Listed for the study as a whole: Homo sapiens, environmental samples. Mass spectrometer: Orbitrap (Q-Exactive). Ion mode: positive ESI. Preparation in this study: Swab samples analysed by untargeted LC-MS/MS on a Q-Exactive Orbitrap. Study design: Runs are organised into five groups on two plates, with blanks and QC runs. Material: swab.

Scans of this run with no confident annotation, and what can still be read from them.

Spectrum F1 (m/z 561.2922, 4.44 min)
83.0861=207 [C6H11+]
87.0445=150 [C4H7O2+]
89.0602=630 [C4H9O2+]
97.1016=264 [C7H13+]
107.0859=169 [C8H11+]
125.0962=508
133.0860=350
153.0911=137 [C9H13O2+]
175.0989=157
189.1120=411 [C9H17O4+]
199.0961=135 [C10H15O4+]
213.1152=307
227.1276=999 [C12H19O4+]
228.1309=153
245.1378=144 [C12H21O5+]
373.1855=211 [C18H29O8+ (loss of C9H16O4)]
397.2222=211 [C21H33O7+ (loss of C6H12O5)]
415.2317=188 [C21H35O8+ (loss of C6H10O4)]
Assignment: Ion formula probably C27H45O12+. This scan alone may not settle the call. Estimated probability 0.73.

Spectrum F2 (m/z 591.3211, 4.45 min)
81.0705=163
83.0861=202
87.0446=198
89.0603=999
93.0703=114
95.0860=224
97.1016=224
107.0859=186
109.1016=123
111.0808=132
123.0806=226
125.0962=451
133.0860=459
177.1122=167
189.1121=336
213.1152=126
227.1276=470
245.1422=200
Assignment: Fragments with one fitting formula: 111.0808 C7H11O+, 109.1016 C8H13+, 107.0859 C8H11+, 97.1016 C7H13+, 95.0860 C7H11+, 93.0703 C7H9+, 89.0603 C4H9O2+, 87.0446 C4H7O2+, 83.0861 C6H11+, 81.0705 C6H9+.

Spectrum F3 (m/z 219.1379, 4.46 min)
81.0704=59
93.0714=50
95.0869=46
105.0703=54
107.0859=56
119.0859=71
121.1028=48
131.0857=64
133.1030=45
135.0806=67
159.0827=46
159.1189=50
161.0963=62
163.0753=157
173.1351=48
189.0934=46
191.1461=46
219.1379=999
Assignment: The ion is C14H19O2+. This scan alone may not settle the call.

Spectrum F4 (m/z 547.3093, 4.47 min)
83.0861=665 [C6H11+]
89.0602=521 [C4H9O2+]
97.1016=551 [C7H13+]
111.0807=452 [C7H11O+]
125.0962=974
129.0910=266 [C7H13O2+]
133.0860=274
143.0703=410 [C7H11O3+]
175.0965=645 [C8H15O4+]
189.1120=921 [C9H17O4+]
213.1118=591 [C11H17O4+]
227.1275=999 [C12H19O4+]
245.1422=477
341.1958=322 [C18H29O6+]
359.2059=294 [C18H31O7+ (loss of C9H16O4)]
369.2279=263 [C20H33O6+ (loss of C7H14O5)]
511.2897=333 [C27H43O9+ (loss of 2 H2O)]
529.3010=289 [C27H45O10+ (loss of H2O)]
Assignment: Ion formula probably C27H47O11+.

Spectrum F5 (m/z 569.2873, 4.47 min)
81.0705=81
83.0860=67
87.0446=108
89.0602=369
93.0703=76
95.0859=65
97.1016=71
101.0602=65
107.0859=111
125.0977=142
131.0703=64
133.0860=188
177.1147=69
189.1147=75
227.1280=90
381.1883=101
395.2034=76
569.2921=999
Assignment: Fragments with one fitting formula: 107.0859 C8H11+, 101.0602 C5H9O2+, 97.1016 C7H13+, 95.0859 C7H11+, 93.0703 C7H9+, 89.0602 C4H9O2+, 87.0446 C4H7O2+, 83.0860 C6H11+, 81.0705 C6H9+.

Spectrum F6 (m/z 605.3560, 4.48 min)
81.0705=219 [C6H9+]
83.0861=184 [C6H11+]
87.0446=231 [C4H7O2+]
89.0602=999 [C4H9O2+]
93.0713=154
95.0860=151 [C7H11+]
97.1016=222 [C7H13+]
107.0871=196
125.0962=415
133.0860=511
133.1010=153
175.0988=150
177.1122=174 [C8H17O4+]
189.1121=333 [C9H17O4+]
213.1152=147
227.1274=379 [C12H19O4+]
245.1425=175
415.2324=165 [C21H35O8+ (loss of C9H18O4)]
Assignment: C30H53O12+; most likely C30H52O12 as [M+H]+. No structure assigned. Estimated probability 0.76.

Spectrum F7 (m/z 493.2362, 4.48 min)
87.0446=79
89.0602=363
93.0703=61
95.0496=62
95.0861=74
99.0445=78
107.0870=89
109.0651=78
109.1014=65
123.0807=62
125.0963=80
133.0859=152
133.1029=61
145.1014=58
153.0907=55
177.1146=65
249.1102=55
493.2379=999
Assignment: Fragments with one fitting formula: 145.1014 C11H13+, 109.1014 C8H13+, 109.0651 C7H9O+, 99.0445 C5H7O2+, 95.0861 C7H11+, 95.0496 C6H7O+, 93.0703 C7H9+, 89.0602 C4H9O2+, 87.0446 C4H7O2+.

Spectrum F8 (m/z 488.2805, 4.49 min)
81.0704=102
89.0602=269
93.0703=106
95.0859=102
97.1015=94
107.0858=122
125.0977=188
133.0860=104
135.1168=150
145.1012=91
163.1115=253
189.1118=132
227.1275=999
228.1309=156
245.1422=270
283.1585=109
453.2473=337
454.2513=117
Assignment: Fragments with one fitting formula: 145.1012 C11H13+, 135.1168 C10H15+, 107.0858 C8H11+, 97.1015 C7H13+, 95.0859 C7H11+, 93.0703 C7H9+, 89.0602 C4H9O2+, 81.0704 C6H9+.

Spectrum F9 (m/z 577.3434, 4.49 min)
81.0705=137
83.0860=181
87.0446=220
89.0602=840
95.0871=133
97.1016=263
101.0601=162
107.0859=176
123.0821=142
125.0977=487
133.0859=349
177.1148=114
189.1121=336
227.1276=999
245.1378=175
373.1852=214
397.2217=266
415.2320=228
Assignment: Fragments with one fitting formula: 107.0859 C8H11+, 101.0601 C5H9O2+, 97.1016 C7H13+, 89.0602 C4H9O2+, 87.0446 C4H7O2+, 83.0860 C6H11+, 81.0705 C6H9+.

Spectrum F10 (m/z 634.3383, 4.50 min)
83.0861=158 [C6H11+]
87.0445=120 [C4H7O2+]
89.0602=493 [C4H9O2+]
97.1016=263 [C7H13+]
107.0858=130 [C8H11+]
125.0962=416
133.0859=262
139.0753=377 [C8H11O2+]
167.0701=289 [C9H11O3+]
189.1119=429 [C9H17O4+]
213.1112=114
227.1275=999 [C12H19O4+]
245.1379=212 [C12H21O5+]
397.2215=166 [C21H33O7+]
411.1997=264 [C21H31O8+]
415.2323=333 [C21H35O8+]
429.2091=136
581.2921=159
Assignment: Ion formula probably C30H52NO13+. Estimated probability 0.69.

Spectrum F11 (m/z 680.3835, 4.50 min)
83.0861=199 [C6H11+]
87.0446=257 [C4H7O2+]
89.0602=881 [C4H9O2+]
93.0704=178 [C7H9+]
97.1016=426 [C7H13+]
107.0858=259 [C8H11+]
121.1028=244
125.0978=696
133.0860=432
135.0806=160
149.0980=225
189.1149=786 [C12H15NO+•]
227.1274=999 [C12H19O4+]
245.1423=230 [C15H19NO2+•]
415.2320=261 [C21H35O8+]
457.2417=221 [C23H37O9+]
475.2534=273 [C23H39O10+]
627.3394=192 [C32H51O12+ (loss of 2 H2O + NH3)]
Assignment: Ion formula probably C32H58NO14+. Estimated probability 0.81.

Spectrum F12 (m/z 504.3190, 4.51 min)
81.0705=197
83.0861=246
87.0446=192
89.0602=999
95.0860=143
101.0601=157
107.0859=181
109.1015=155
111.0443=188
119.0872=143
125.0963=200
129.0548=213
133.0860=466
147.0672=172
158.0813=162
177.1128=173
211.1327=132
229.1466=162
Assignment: Fragments with one fitting formula: 129.0548 C6H9O3+, 111.0443 C6H7O2+, 109.1015 C8H13+, 107.0859 C8H11+, 101.0601 C5H9O2+, 95.0860 C7H11+, 89.0602 C4H9O2+, 87.0446 C4H7O2+, 83.0861 C6H11+, 81.0705 C6H9+.

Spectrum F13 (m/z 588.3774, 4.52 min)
81.0705=170 [C6H9+]
83.0861=174 [C6H11+]
87.0446=233 [C4H7O2+]
89.0602=999 [C4H9O2+]
93.0703=156 [C7H9+]
95.0496=133 [C6H7O+]
95.0859=147 [C7H11+]
97.1017=157 [C7H13+]
105.0703=117 [C8H9+]
107.0858=226 [C8H11+]
109.1015=116 [C8H13+]
123.0806=157
125.0962=337
133.0860=440
177.1144=134 [C11H15NO+•]
189.1147=203 [C12H15NO+•]
227.1275=355 [C12H19O4+]
245.1421=139 [C15H19NO2+•]
Assignment: Ion formula probably C30H54NO10+. This scan alone may not settle the call. Estimated probability 0.62.

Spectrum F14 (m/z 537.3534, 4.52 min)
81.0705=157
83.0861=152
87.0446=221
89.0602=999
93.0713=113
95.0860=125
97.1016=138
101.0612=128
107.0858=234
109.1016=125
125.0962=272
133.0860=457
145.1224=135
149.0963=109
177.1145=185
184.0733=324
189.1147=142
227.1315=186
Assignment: Fragments with one fitting formula: 149.0963 C10H13O+, 109.1016 C8H13+, 107.0858 C8H11+, 97.1016 C7H13+, 95.0860 C7H11+, 89.0602 C4H9O2+, 87.0446 C4H7O2+, 83.0861 C6H11+, 81.0705 C6H9+. Ranked ion formulas (unconfirmed): C29H49N2O7+ 0.35.

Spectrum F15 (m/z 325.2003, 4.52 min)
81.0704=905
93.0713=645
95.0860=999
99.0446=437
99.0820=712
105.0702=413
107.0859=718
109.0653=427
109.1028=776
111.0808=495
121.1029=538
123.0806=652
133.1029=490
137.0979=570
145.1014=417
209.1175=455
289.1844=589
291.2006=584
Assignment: The ion is C18H29O5+.

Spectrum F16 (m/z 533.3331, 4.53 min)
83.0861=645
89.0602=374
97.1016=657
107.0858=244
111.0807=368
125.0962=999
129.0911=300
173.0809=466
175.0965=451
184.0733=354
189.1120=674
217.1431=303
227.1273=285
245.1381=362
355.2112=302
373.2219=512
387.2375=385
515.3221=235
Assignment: Neutral losses: H2O to 515.3221. Fragments with one fitting formula: 111.0807 C7H11O+, 107.0858 C8H11+, 97.1016 C7H13+, 89.0602 C4H9O2+, 83.0861 C6H11+. Ranked ion formulas (unconfirmed): C28H45N4O6+ 0.12.

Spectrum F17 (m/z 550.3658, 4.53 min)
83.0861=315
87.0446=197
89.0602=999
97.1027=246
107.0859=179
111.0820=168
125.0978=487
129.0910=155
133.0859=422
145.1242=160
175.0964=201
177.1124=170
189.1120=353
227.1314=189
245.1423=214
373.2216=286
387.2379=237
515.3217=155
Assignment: Fragments with one fitting formula: 107.0859 C8H11+, 89.0602 C4H9O2+, 87.0446 C4H7O2+, 83.0861 C6H11+.

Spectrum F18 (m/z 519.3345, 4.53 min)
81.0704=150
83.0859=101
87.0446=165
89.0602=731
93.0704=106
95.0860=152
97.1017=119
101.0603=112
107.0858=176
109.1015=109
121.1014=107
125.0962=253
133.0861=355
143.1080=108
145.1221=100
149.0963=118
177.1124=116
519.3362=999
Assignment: Fragments with one fitting formula: 149.0963 C10H13O+, 121.1014 C9H13+, 109.1015 C8H13+, 107.0858 C8H11+, 101.0603 C5H9O2+, 97.1017 C7H13+, 95.0860 C7H11+, 93.0704 C7H9+, 89.0602 C4H9O2+, 87.0446 C4H7O2+, 83.0859 C6H11+, 81.0704 C6H9+. Ranked ion formulas (unconfirmed): C27H51O7S+ 0.30.

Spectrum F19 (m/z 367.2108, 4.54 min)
81.0705=338 [C6H9+]
83.0861=999 [C6H11+]
93.0705=155 [C7H9+]
95.0860=358 [C7H11+]
99.0447=236 [C5H7O2+]
99.0809=191 [C6H11O+]
101.0976=257
107.0859=252 [C8H11+]
109.0652=188 [C7H9O+]
109.1027=216
111.0808=160 [C7H11O+]
119.0857=164 [C9H11+]
123.0809=175
125.0964=210
133.1014=173
149.0233=836 [C8H5O3+]
167.0337=264 [C8H7O4+]
367.2158=246 [C20H31O6+ (precursor)]
Assignment: C20H31O6+; most likely C20H30O6 as [M+H]+. No structure assigned. This scan alone may not settle the call. Estimated probability 0.87.
Candidates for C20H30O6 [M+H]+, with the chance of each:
  0.11 bis(6-hydroxyhexyl) benzene-1,3-dicarboxylate, O=C(OCCCCCCO)c1cccc(C(=O)OCCCCCCO)c1
  0.06 bis(6-hydroxyhexyl) benzene-1,4-dicarboxylate, O=C(OCCCCCCO)c1ccc(C(=O)OCCCCCCO)cc1
  0.83 none of these

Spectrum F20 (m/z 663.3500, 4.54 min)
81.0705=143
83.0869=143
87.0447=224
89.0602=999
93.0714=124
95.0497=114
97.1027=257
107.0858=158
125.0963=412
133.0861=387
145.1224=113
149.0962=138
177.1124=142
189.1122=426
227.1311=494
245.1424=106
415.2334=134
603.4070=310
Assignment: Fragments with one fitting formula: 107.0858 C8H11+, 95.0497 C6H7O+, 89.0602 C4H9O2+, 87.0447 C4H7O2+, 81.0705 C6H9+.

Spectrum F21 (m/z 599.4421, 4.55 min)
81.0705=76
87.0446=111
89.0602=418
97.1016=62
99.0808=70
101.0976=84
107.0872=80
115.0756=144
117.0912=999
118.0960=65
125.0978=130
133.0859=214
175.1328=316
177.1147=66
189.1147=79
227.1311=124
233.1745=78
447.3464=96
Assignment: Fragments with one fitting formula: 117.0912 C6H13O2+, 115.0756 C6H11O2+, 99.0808 C6H11O+, 97.1016 C7H13+, 89.0602 C4H9O2+, 87.0446 C4H7O2+, 81.0705 C6H9+.

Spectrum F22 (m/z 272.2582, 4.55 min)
81.0705=22 [C6H9+ (loss of C10H25NO2)]
83.0869=19
85.0660=17
93.0713=15
95.0860=31 [C7H11+ (loss of C9H23NO2)]
97.1026=15
99.0819=17
100.0761=21 [C5H10NO+ (loss of C11H24O)]
104.0709=199 [C4H10NO2+ (loss of C12H24)]
107.0869=14
109.1025=15
121.1027=14
135.1184=18
199.0961=29
237.1892=17
254.2476=190 [C16H32NO+ (loss of H2O)]
255.2512=36
272.2581=999 [C16H34NO2+ (precursor)]
Assignment: The ion is C16H34NO2+. This scan alone may not settle the call. Estimated probability 0.96.

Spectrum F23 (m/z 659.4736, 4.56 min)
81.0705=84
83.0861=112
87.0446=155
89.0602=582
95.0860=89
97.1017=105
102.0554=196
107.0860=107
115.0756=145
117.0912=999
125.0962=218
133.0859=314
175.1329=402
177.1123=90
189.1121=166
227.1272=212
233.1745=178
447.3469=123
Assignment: Fragments with one fitting formula: 117.0912 C6H13O2+, 115.0756 C6H11O2+, 107.0860 C8H11+, 102.0554 C4H8NO2+, 97.1017 C7H13+, 95.0860 C7H11+, 89.0602 C4H9O2+, 87.0446 C4H7O2+, 83.0861 C6H11+, 81.0705 C6H9+.

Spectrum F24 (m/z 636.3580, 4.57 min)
83.0861=232 [C6H11+]
87.0446=256 [C4H7O2+]
89.0602=999 [C4H9O2+]
95.0861=247 [C7H11+]
97.1016=308 [C7H13+]
107.0859=174 [C8H11+]
125.0977=542
133.0859=500
177.1124=174 [C8H17O4+]
189.1120=633 [C9H17O4+]
213.1152=208 [C14H15NO+•]
227.1275=927 [C12H19O4+]
385.2212=173 [C20H33O7+]
413.2171=246 [C21H33O8+]
431.2269=241 [C21H35O9+]
555.3152=190 [C29H47O10+ (loss of CH7NO3)]
563.3757=228
564.3792=206
Assignment: Ion formula probably C30H54NO13+. Estimated probability 0.90.

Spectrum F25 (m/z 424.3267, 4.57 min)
81.0705=210 [C6H9+]
83.0862=101 [C6H11+]
95.0860=116 [C7H11+]
97.0653=92 [C6H9O+]
99.0446=136 [C5H7O2+]
99.0808=429 [C6H11O+]
101.0976=135
107.0860=127 [C8H11+]
109.0650=88 [C7H9O+]
115.0756=324 [C6H11O2+]
117.0911=178 [C6H13O2+]
157.1223=999 [C9H17O2+]
158.1257=99
171.1379=320 [C10H19O2+]
226.2164=721 [C14H28NO+ (loss of C7H18O6)]
227.2201=109
242.0329=87
407.3006=128 [C21H43O7+ (loss of NH3)]
Assignment: Ion formula probably C21H46NO7+. Estimated probability 0.71.
